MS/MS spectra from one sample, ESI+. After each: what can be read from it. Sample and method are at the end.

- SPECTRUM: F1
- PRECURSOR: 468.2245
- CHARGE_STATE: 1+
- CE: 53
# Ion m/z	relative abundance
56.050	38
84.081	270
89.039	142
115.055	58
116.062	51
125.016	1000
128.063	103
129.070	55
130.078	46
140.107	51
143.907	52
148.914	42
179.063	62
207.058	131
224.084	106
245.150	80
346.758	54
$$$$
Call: No formula scored well. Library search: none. RT 1.9 min.

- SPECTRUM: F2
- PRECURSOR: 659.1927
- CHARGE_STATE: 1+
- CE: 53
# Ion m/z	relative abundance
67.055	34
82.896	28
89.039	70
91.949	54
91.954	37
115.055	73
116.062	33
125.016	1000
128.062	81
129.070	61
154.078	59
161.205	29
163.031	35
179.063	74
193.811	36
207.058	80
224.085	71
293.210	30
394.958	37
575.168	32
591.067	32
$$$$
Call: No formula scored well. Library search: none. RT 2.2 min.

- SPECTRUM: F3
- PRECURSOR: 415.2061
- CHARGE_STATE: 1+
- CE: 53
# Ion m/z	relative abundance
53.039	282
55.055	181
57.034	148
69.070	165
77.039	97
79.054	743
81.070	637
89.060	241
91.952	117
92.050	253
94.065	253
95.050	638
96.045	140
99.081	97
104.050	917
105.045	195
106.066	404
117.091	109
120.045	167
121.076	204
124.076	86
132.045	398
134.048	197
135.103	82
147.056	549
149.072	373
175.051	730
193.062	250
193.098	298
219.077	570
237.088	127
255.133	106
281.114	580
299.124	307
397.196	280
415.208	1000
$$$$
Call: Ion formula probably C19H31N2O8+. (p = 0.53). RT 1.5 min.
Candidates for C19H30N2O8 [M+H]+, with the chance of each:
Cc1ccc(NC(=O)OCC(C)(CO)CO)cc1NC(=O)OCC(C)(CO)CO 14%
something else 86%

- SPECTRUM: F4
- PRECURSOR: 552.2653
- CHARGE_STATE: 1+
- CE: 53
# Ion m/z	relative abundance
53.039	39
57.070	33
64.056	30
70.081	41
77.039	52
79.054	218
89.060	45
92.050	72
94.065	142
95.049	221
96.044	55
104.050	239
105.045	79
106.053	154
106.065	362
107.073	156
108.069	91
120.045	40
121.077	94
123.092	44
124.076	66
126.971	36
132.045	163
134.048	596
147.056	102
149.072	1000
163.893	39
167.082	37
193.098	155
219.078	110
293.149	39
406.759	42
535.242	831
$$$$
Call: Neutral losses: NH3 to 535.242. No formula scored well. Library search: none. RT 1.6 min.

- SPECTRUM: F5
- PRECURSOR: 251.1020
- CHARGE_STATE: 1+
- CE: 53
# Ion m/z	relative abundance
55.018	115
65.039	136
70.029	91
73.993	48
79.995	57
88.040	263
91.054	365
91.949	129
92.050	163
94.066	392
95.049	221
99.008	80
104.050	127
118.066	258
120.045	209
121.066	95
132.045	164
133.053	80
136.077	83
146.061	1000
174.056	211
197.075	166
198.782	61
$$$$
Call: [M+H]+ of C12H14N2O4; best candidate, uncertain: 2-acetamido-4-(2-aminophenyl)-4-oxobutanoic acid, CC(=O)NC(CC(=O)c1ccccc1N)C(=O)O. Class: Organooxygen compounds. (p = 0.67). RT 1.6 min.
Candidates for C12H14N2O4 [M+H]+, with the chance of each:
2-acetamido-4-(2-aminophenyl)-4-oxobutanoic acid, CC(=O)NC(CC(=O)c1ccccc1N)C(=O)O 67%
something else 33%

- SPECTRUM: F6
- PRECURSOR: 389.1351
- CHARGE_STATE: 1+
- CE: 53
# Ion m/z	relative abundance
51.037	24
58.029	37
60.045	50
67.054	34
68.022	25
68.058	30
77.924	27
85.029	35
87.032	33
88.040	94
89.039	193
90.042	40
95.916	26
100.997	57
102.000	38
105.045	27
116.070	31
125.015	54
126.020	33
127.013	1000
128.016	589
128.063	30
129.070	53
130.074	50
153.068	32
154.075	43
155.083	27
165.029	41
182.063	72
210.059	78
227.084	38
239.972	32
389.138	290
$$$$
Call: No formula scored well. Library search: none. RT 1.8 min.

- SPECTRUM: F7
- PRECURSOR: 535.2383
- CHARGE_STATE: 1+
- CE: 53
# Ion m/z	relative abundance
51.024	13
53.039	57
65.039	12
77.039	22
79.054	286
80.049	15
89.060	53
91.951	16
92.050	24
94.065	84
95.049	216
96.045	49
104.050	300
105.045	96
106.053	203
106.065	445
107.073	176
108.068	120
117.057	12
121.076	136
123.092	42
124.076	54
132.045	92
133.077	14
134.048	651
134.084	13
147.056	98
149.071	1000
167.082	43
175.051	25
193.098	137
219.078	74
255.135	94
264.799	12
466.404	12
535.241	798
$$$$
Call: Tentative formulas, best first: C25H35N4O9+ (score 0.15, explains 100%). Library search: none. RT 1.7 min.

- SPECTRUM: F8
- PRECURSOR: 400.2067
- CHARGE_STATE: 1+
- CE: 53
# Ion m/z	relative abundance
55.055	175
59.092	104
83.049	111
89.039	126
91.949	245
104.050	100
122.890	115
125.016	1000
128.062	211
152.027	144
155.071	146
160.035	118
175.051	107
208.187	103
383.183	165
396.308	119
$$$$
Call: Neutral losses: NH3 to 383.183. No formula scored well. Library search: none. RT 1.6 min.

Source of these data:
Source: Rattus norvegicus
Instrument: Thermo Q Exactive Orbitrap
Material: serum
Treatment: vehicle (saline)
Time: 3 weeks treatment
Health: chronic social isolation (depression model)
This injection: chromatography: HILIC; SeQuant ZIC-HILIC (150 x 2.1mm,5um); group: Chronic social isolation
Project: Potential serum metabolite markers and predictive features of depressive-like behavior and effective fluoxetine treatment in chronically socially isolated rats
